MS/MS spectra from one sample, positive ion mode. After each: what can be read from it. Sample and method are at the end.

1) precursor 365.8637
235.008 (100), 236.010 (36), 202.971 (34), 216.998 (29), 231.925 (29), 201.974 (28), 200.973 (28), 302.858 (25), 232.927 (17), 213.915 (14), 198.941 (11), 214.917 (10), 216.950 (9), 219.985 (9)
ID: Likely inorganic or metal-containing ion. (p = 0.65). Observed at 73 s.

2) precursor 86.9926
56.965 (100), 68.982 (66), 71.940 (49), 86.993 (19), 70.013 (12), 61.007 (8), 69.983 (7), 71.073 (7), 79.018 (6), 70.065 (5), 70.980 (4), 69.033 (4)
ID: Precursor loses H2O to 68.982. Observed at 73 s.

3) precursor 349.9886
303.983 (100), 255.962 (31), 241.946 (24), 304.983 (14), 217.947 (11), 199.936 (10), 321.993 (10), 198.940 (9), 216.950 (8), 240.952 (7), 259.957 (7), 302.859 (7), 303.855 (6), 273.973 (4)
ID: Best ion formula, uncertain: C9H10ClNNaO10+. (p = 0.51). Observed at 74 s.
Assigned peaks: m/z 199.936 C4ClNNaO5+; m/z 216.950 C5H3ClNaO6+; m/z 255.962 C7H4ClNNaO6+; m/z 259.957 C6H4ClNNaO7+; m/z 303.983 C8H8ClNNaO8+; m/z 321.993 C8H10ClNNaO9+

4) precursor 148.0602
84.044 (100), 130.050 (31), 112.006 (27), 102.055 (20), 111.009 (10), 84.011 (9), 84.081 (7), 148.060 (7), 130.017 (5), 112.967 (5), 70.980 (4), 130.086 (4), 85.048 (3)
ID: [M+H]+ of C5H9NO4; best candidate, uncertain: glutamic acid, NC(CCC(=O)O)C(=O)O. This scan alone may not settle the call. (p = 0.54). Observed at 74 s.
Structure candidates for C5H9NO4 [M+H]+, most likely first: glutamic acid, NC(CCC(=O)O)C(=O)O (0.54); 4-Hydroxyglutamate semialdehyde, NC(CC(O)C=O)C(=O)O (0.05); 3,5-dihydroxypyrrolidine-2-carboxylic acid, O=C(O)C1NC(O)CC1O (0.03); not listed (0.38)
Assigned peaks: m/z 84.044 C4H6NO+; m/z 102.055 C4H8NO2+; m/z 130.050 C5H8NO3+; m/z 148.060 C5H10NO4+ (precursor)

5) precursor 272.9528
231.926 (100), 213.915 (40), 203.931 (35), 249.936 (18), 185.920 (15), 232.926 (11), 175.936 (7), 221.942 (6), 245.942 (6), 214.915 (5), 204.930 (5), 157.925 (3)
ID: Likely inorganic or metal-containing ion. (p = 0.80). Observed at 75 s.

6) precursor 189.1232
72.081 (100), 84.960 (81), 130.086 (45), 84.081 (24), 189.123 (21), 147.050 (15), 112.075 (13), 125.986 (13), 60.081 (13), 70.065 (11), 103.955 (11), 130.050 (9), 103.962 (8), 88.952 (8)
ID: Likely formula C8H16N2O3 ([M+H]+, ion C8H17N2O3+). (p = 0.84). Observed at 75 s.
Assigned peaks: m/z 60.081 C3H10N+; m/z 70.065 C4H8N+; m/z 72.081 C4H10N+; m/z 84.081 C5H10N+; m/z 112.075 C6H10NO+; m/z 130.050 C5H8NO3+; m/z 130.086 C6H12NO2+; m/z 189.123 C8H17N2O3+ (precursor)

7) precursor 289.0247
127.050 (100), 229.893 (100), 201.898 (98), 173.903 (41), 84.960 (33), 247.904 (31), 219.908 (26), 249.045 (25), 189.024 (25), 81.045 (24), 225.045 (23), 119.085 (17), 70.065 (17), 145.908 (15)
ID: Fragments with one fitting formula: 127.050 C5H7N2O2+, 81.045 C4H5N2+, 70.065 C4H8N+. Possible markers: 70.065 (proline immonium). Observed at 75 s.

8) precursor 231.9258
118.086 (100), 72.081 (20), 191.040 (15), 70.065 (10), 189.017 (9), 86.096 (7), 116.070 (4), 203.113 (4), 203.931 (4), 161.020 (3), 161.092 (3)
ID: Best ion formula, uncertain: C4H4NNaO3PS2+. This scan alone may not settle the call. Much of the strong signal is not assigned to this ion. Observed at 75 s.

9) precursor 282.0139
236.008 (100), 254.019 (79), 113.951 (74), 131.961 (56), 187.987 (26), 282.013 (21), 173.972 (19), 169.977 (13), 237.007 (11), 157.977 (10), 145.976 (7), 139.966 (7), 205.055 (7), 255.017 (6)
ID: Likely inorganic or metal-containing ion. (p = 0.65). Observed at 75 s.

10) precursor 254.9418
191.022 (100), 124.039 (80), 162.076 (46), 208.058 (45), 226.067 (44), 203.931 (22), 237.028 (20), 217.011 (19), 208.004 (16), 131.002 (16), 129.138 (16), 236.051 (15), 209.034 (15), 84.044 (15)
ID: Unknown. Observed at 76 s.

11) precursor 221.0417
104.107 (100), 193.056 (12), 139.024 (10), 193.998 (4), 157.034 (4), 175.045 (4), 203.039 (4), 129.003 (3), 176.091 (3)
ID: Composition C6H14KO6+; not identified further. This ion alone may not settle the call. Much of the strong signal is not assigned to this ion. Observed at 78 s.

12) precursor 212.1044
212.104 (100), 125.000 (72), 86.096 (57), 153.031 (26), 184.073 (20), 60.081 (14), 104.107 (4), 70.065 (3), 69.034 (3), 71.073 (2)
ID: Likely 2-[ethoxy(hydroxy)phosphoryl]oxyethyl-trimethylazanium, CCOP(=O)(O)OCC[N+](C)(C)C (C7H19NO4P, [M]+). (p = 0.79). Observed at 79 s.
Structure candidates for C7H19NO4P [M]+, most likely first: 2-[ethoxy(hydroxy)phosphoryl]oxyethyl-trimethylazanium, CCOP(=O)(O)OCC[N+](C)(C)C (0.79); not listed (0.21)
Assigned peaks: m/z 60.081 C3H10N+ protonated trimethylamine; m/z 70.065 C4H8N+; m/z 86.096 C5H12N+; m/z 104.107 C5H14NO+ choline; m/z 125.000 C2H6O4P+; m/z 153.031 C4H10O4P+ (piece *CCOP(=O)(O)OCC); m/z 184.073 C5H15NO4P+ phosphocholine head group; m/z 212.104 C7H19NO4P+ (precursor)

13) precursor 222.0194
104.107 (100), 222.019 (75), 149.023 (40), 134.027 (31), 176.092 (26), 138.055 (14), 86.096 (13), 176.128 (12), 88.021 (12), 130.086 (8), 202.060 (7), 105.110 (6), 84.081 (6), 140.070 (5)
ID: Best ion formula, uncertain: C5H13KNO4S+. This ion alone may not settle the call. Observed at 80 s.

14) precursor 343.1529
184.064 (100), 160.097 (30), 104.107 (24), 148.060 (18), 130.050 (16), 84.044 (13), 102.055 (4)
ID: Ranked ion formulas (unconfirmed): C12H27N2O7S+ (91% of fragment height). Fragments with one fitting formula: 160.097 C7H14NO3+, 130.050 C5H8NO3+, 104.107 C5H14NO+, 84.044 C4H6NO+. Possible markers: 104.107 (choline). Observed at 81 s.

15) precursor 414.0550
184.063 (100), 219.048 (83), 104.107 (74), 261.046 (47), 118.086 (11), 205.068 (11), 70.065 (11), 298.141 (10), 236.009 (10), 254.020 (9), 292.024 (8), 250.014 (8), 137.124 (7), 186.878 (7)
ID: Ranked ion formulas (unconfirmed): C16H14F2N3O6S+ (81% of fragment height). Fragments with one fitting formula: 118.086 C5H12NO2+, 104.107 C5H14NO+, 70.065 C4H8N+. Possible markers: 104.107 (choline). Observed at 82 s.

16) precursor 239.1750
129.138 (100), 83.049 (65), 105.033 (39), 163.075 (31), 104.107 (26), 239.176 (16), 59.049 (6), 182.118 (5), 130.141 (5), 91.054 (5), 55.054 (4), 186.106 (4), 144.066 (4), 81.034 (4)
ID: Best ion formula, uncertain: C13H23N2O2+. This ion alone may not settle the call. (p = 0.59). Observed at 83 s.
Assigned peaks: m/z 55.054 C4H7+; m/z 59.049 C3H7O+; m/z 83.049 C5H7O+; m/z 91.054 C7H7+; m/z 104.107 C5H14NO+; m/z 105.033 C7H5O+; m/z 129.138 C7H17N2+; m/z 182.118 C10H16NO2+; m/z 239.176 C13H23N2O2+ (precursor)

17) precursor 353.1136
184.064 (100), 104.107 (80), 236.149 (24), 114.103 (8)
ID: Fragments with one fitting formula: 114.103 C5H12N3+, 104.107 C5H14NO+. Possible markers: 104.107 (choline). Observed at 89 s.

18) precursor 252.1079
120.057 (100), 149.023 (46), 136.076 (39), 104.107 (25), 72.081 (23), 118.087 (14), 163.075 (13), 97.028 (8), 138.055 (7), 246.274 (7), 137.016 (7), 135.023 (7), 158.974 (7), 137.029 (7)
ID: Best ion formula, uncertain: C9H18NO7+. This ion alone may not settle the call. (p = 0.51). Observed at 89 s.
Assigned peaks: m/z 72.081 C4H10N+; m/z 97.028 C5H5O2+; m/z 104.107 C5H14NO+; m/z 118.087 C5H12NO2+; m/z 120.057 C8H8O+•; m/z 136.076 C8H10NO+; m/z 138.055 C7H8NO2+; m/z 149.023 C8H5O3+

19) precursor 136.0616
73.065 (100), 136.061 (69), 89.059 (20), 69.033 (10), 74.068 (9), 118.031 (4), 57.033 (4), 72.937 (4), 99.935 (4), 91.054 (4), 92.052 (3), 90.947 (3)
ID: Best ion formula, uncertain: C5H6N5+. The call may need more than this one scan. Observed at 92 s.

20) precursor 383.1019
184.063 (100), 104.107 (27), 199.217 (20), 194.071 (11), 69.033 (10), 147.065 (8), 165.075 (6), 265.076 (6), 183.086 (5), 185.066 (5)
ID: Ranked ion formulas (unconfirmed): C15H19N4O6S+ (82% of fragment height). Fragments with one fitting formula: 104.107 C5H14NO+, 69.033 C4H5O+. Possible markers: 104.107 (choline). Observed at 92 s.

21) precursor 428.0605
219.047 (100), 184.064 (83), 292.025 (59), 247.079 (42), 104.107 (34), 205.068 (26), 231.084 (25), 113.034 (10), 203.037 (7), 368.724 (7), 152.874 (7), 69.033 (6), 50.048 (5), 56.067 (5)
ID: Ranked ion formulas (unconfirmed): C12H18N3O12S+ (86% of fragment height). Fragments with one fitting formula: 113.034 C4H5N2O2+, 104.107 C5H14NO+, 69.033 C4H5O+. Possible markers: 104.107 (choline). Observed at 94 s.

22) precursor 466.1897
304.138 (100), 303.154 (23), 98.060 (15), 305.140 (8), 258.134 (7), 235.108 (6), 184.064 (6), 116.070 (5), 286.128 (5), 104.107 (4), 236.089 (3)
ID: Best ion formula, uncertain: C19H32NO12+. (p = 0.61). Observed at 96 s.
Structure candidates for C19H31NO12 [M+H]+, most likely first: COC1=C(NC(CCC(=O)O)COC2OC(CO)C(O)C(O)C2O)CC(O)(CO)CC1=O (0.30); not listed (0.70)
Assigned peaks: m/z 98.060 C5H8NO+; m/z 104.107 C5H14NO+; m/z 116.070 C5H10NO2+; m/z 258.134 C12H20NO5+; m/z 286.128 C13H20NO6+; m/z 304.138 C13H22NO7+

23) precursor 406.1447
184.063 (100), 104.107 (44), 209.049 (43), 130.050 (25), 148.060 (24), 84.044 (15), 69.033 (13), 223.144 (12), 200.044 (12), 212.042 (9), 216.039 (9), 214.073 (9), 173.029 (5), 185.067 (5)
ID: Fragments with one fitting formula: 148.060 C5H10NO4+, 130.050 C5H8NO3+, 104.107 C5H14NO+, 84.044 C4H6NO+, 69.033 C4H5O+. Possible markers: 104.107 (choline), 84.044 (glutamate or glutamine fragment). Observed at 96 s.

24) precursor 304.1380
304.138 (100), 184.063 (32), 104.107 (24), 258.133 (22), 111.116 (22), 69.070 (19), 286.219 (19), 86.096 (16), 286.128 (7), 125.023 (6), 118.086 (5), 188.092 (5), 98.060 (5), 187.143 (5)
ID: Precursor loses H2O to 286.128, CH2O2 to 258.133. Fragments with one fitting formula: 125.023 C6H5O3+, 118.086 C5H12NO2+, 111.116 C8H15+, 104.107 C5H14NO+, 98.060 C5H8NO+, 86.096 C5H12N+, 69.070 C5H9+. Possible markers: 104.107 (choline), 86.096 (leucine or isoleucine immonium). Observed at 97 s.

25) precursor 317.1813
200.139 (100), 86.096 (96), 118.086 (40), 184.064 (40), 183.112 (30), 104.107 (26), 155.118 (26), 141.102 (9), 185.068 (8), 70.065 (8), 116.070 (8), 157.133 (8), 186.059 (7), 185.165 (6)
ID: Likely formula C13H24N4O5 ([M+H]+, ion C13H25N4O5+). (p = 0.90). Observed at 98 s.
Structure candidates for C13H24N4O5 [M+H]+, most likely first: Asn-Ile-Ala, CCC(C)C(NC(=O)C(N)CC(N)=O)C(=O)NC(C)C(=O)O (0.41); Asn-Leu-Ala, CC(C)CC(NC(=O)C(N)CC(N)=O)C(=O)NC(C)C(=O)O (0.07); not listed (0.52)
Assigned peaks: m/z 70.065 C4H8N+; m/z 86.096 C5H12N+; m/z 104.107 C5H14NO+; m/z 116.070 C5H10NO2+; m/z 118.086 C5H12NO2+; m/z 141.102 C7H13N2O+; m/z 155.118 C8H15N2O+; m/z 157.133 C8H17N2O+; m/z 183.112 C9H15N2O2+; m/z 184.064 C11H8N2O+•; m/z 185.165 C10H21N2O+; m/z 200.139 C9H18N3O2+

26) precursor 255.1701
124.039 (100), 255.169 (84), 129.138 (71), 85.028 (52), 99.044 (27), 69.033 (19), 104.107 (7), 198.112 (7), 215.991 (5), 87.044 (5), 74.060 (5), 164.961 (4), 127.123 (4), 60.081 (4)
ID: Likely formula C13H22N2O3 ([M+H]+, ion C13H23N2O3+). (p = 0.74). Observed at 99 s.
Assigned peaks: m/z 60.081 C3H10N+; m/z 69.033 C4H5O+; m/z 74.060 C3H8NO+; m/z 85.028 C4H5O2+; m/z 87.044 C4H7O2+; m/z 99.044 C5H7O2+; m/z 104.107 C5H14NO+; m/z 124.039 C6H6NO2+; m/z 127.123 C7H15N2+; m/z 129.138 C7H17N2+; m/z 198.112 C10H16NO3+; m/z 255.169 C13H23N2O3+ (precursor)

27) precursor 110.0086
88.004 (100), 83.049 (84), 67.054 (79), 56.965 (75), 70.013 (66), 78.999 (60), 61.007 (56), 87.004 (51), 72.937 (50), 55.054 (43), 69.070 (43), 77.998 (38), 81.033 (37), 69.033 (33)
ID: Unknown. Observed at 99 s.

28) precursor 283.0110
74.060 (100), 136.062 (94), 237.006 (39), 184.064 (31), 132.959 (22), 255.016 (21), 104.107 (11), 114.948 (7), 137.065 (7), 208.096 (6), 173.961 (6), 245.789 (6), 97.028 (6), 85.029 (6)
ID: Precursor loses CO to 255.016, CH2O2 to 237.006. Fragments with one fitting formula: 97.028 C5H5O2+, 85.029 C4H5O2+, 74.060 C3H8NO+. Observed at 99 s.

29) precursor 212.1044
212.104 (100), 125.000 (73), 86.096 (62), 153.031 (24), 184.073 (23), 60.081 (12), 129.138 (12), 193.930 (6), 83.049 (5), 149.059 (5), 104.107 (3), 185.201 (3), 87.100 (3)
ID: Likely 2-[ethoxy(hydroxy)phosphoryl]oxyethyl-trimethylazanium, CCOP(=O)(O)OCC[N+](C)(C)C (C7H19NO4P, [M]+). (p = 0.77). Observed at 100 s.
Structure candidates for C7H19NO4P [M]+, most likely first: 2-[ethoxy(hydroxy)phosphoryl]oxyethyl-trimethylazanium, CCOP(=O)(O)OCC[N+](C)(C)C (0.77); not listed (0.23)
Assigned peaks: m/z 60.081 C3H10N+ protonated trimethylamine; m/z 83.049 C5H7O+; m/z 86.096 C5H12N+; m/z 104.107 C5H14NO+ choline; m/z 125.000 C2H6O4P+; m/z 153.031 C4H10O4P+ (piece *CCOP(=O)(O)OCC); m/z 184.073 C5H15NO4P+ phosphocholine head group; m/z 212.104 C7H19NO4P+ (precursor)

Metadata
Organisms in the study include: Aspergillaceae sp., Meruliaceae sp.
Mass spectrometer: Q Exactive Plus
Extract: ethanol swab extract
Method: reverse phase LC-MS/MS, Q Exactive Plus
Material: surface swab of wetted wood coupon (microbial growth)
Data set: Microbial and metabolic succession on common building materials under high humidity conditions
